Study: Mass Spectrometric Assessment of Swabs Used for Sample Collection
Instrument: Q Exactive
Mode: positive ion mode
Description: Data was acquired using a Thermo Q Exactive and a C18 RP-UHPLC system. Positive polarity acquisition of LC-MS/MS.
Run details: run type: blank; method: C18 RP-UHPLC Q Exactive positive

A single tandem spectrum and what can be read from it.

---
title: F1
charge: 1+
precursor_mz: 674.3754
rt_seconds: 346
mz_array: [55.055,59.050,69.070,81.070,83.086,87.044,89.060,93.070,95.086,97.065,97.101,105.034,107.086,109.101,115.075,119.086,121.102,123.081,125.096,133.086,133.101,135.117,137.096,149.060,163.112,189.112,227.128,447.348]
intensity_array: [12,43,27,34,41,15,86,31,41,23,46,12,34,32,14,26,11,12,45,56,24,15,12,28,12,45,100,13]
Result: Ion formula probably C33H56NO13+. This spectrum alone may not be enough to confirm it. Confidence 0.64.
Peaks: 55.055 C4H7+; 59.050 C3H7O+; 69.070 C5H9+; 81.070 C6H9+; 83.086 C6H11+; 87.044 C4H7O2+; 89.060 C4H9O2+; 93.070 C7H9+; 95.086 C7H11+; 97.065 C6H9O+; 97.101 C7H13+; 105.034 C7H5O+; 107.086 C8H11+; 109.101 C8H13+; 115.075 C6H11O2+; 119.086 C9H11+; 123.081 C8H11O+; 133.086 C6H13O3+; 133.101 C10H13+; 135.117 C10H15+; 137.096 C9H13O+; 149.060 C9H9O2+; 163.112 C11H15O+; 189.112 C9H17O4+; 227.128 C12H19O4+; 447.348 C28H47O4+
